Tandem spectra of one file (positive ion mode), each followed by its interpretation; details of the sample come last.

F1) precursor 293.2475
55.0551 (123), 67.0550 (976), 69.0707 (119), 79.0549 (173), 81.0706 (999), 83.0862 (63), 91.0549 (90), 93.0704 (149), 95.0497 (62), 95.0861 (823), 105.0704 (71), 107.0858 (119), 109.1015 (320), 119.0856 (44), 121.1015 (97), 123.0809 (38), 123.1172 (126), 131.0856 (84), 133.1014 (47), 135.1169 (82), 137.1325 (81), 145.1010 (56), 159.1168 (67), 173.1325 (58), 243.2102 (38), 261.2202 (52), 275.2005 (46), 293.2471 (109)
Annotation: A weak lead: FA 18:3 methyl ester, C19H32O2, [M+H]+. Estimated probability 0.59. Energy setting: 27.5.
Peak formulas, by exact mass: 293.2471 precursor; 159.1168 C12H15+; 145.1010 C11H13+; 137.1325 C10H17+; 135.1169 C10H15+; 133.1014 C10H13+; 131.0856 C10H11+; 123.1172 C9H15+; 121.1015 C9H13+; 119.0856 C9H11+; 109.1015 C8H13+; 107.0858 C8H11+; 105.0704 C8H9+; 95.0861 C7H11+; 95.0497 C6H7O+; 93.0704 C7H9+; 91.0549 C7H7+; 83.0862 C6H11+; 81.0706 C6H9+; 79.0549 C6H7+; 69.0707 C5H9+; 67.0550 C5H7+; 55.0551 C4H7+

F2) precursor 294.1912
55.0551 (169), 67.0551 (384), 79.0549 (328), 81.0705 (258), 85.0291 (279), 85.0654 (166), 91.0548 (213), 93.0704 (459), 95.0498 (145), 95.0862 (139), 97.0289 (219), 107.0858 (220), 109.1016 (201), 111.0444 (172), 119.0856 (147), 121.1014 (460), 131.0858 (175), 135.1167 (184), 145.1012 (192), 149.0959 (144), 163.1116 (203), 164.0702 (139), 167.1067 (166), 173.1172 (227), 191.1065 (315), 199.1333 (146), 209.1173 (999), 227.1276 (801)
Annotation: Likely formula C13H24O6 ([M+NH4]+, ion C13H28NO6+). Estimated probability 0.88. Energy setting: 27.5.
Peak formulas, by exact mass: 227.1276 C12H19O4+ (loss of CH9NO2); 209.1173 C12H17O3+ (loss of CH11NO3); 199.1333 C11H19O3+ (loss of C2H9NO3); 191.1065 C12H15O2+; 173.1172 C9H17O3+; 167.1067 C10H15O2+; 163.1116 C11H15O+; 149.0959 C10H13O+; 145.1012 C11H13+; 135.1167 C10H15+; 131.0858 C10H11+; 121.1014 C9H13+; 119.0856 C9H11+; 111.0444 C6H7O2+; 109.1016 C8H13+; 107.0858 C8H11+; 97.0289 C5H5O2+; 95.0862 C7H11+; 95.0498 C6H7O+; 93.0704 C7H9+; 91.0548 C7H7+; 85.0654 C5H9O+; 85.0291 C4H5O2+; 81.0705 C6H9+; 79.0549 C6H7+; 67.0551 C5H7+; 55.0551 C4H7+

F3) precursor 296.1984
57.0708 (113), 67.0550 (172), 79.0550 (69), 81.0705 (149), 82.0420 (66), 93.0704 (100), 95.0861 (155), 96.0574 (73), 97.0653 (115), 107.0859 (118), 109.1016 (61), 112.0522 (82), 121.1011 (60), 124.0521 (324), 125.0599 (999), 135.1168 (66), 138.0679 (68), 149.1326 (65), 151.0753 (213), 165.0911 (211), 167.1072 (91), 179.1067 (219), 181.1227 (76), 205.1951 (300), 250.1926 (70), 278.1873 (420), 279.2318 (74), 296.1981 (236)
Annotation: Precursor loses H2O to 278.1873. Fragments with one fitting formula: 167.1072 C10H15O2+, 149.1326 C11H17+, 135.1168 C10H15+, 125.0599 C7H9O2+, 121.1011 C9H13+, 109.1016 C8H13+, 107.0859 C8H11+, 97.0653 C6H9O+, 95.0861 C7H11+, 93.0704 C7H9+, 81.0705 C6H9+. No confident formula. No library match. Energy setting: 27.5.

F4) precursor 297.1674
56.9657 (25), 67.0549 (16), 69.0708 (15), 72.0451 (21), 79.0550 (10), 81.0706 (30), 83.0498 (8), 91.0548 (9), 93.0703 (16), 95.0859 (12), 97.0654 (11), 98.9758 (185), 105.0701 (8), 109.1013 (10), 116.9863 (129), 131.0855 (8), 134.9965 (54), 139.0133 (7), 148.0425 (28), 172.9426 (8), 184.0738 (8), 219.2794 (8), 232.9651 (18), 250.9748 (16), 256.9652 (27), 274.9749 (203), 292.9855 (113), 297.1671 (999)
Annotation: Tentative composition C14H26NaO5+. The call may need more than this one scan. Energy setting: 27.5.

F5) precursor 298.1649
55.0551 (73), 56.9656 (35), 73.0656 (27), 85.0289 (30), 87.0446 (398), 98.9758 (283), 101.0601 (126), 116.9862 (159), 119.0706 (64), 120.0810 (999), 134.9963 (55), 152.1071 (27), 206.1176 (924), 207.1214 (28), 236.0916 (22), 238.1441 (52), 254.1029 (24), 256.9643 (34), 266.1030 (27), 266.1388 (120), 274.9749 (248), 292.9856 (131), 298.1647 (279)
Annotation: Tentative composition C15H24NO5+. Estimated probability 0.89. Energy setting: 27.5.
Peak formulas, by exact mass: 298.1647 precursor; 266.1388 C14H20NO4+ (loss of CH4O); 238.1441 C13H20NO3+ (loss of C2H4O2); 206.1176 C12H16NO2+ (loss of C3H8O3); 120.0810 C8H10N+; 119.0706 C5H11O3+; 101.0601 C5H9O2+; 87.0446 C4H7O2+; 55.0551 C4H7+

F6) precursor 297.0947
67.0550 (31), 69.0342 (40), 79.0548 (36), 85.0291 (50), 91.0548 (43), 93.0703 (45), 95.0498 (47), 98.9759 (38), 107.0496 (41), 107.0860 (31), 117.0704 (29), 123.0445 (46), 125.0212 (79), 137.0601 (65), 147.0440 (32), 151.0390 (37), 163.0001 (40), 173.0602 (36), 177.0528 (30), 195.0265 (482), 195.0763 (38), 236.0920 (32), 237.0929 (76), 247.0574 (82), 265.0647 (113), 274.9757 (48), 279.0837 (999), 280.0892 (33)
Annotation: Tentative composition C12H18NaO7+. Estimated probability 0.84. Energy setting: 27.5.
Peak formulas, by exact mass: 279.0837 C12H16NaO6+ (loss of H2O); 195.0265 C7H8NaO5+; 163.0001 C6H4NaO4+; 137.0601 C8H9O2+; 125.0212 C4H6NaO3+; 123.0445 C7H7O2+; 107.0496 C7H7O+; 95.0498 C6H7O+; 93.0703 C7H9+; 91.0548 C7H7+; 85.0291 C4H5O2+; 69.0342 C4H5O+

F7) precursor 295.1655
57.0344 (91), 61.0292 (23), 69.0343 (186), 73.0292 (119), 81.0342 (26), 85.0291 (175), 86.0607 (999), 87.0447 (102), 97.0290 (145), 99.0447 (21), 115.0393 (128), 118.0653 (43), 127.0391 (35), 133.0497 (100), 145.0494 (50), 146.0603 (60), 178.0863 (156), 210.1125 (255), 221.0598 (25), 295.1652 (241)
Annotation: Tentative composition C15H23N2O4+. Estimated probability 0.68. Energy setting: 27.5.
Peak formulas, by exact mass: 295.1652 precursor; 210.1125 C11H16NO3+ (loss of C4H7NO); 178.0863 C10H12NO2+; 146.0603 C9H8NO+; 145.0494 C6H9O4+; 133.0497 C5H9O4+; 118.0653 C8H8N+; 115.0393 C5H7O3+; 97.0290 C5H5O2+; 87.0447 C4H7O2+; 86.0607 C4H8NO+; 85.0291 C4H5O2+; 73.0292 C3H5O2+; 69.0343 C4H5O+; 57.0344 C3H5O+

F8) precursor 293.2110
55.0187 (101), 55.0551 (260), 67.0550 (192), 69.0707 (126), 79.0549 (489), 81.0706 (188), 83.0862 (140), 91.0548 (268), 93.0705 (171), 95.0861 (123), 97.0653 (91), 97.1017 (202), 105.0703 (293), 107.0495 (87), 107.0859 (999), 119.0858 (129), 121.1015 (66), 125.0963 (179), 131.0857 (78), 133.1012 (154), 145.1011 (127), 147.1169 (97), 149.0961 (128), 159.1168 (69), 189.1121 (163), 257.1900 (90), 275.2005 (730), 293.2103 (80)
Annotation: A weak lead: FA 18:4;O, C18H28O3, [M+H]+. Estimated probability 0.56. Energy setting: 27.5.
Peak formulas, by exact mass: 293.2103 precursor; 275.2005 C18H27O2+ (loss of H2O); 257.1900 C18H25O+ (loss of 2 H2O); 159.1168 C12H15+; 149.0961 C10H13O+; 147.1169 C11H15+; 145.1011 C11H13+; 133.1012 C10H13+; 131.0857 C10H11+; 125.0963 C8H13O+; 121.1015 C9H13+; 119.0858 C9H11+; 107.0859 C8H11+; 107.0495 C7H7O+; 105.0703 C8H9+; 97.1017 C7H13+; 97.0653 C6H9O+; 95.0861 C7H11+; 93.0705 C7H9+; 91.0548 C7H7+; 83.0862 C6H11+; 81.0706 C6H9+; 79.0549 C6H7+; 69.0707 C5H9+; 67.0550 C5H7+; 55.0551 C4H7+; 55.0187 C3H3O+
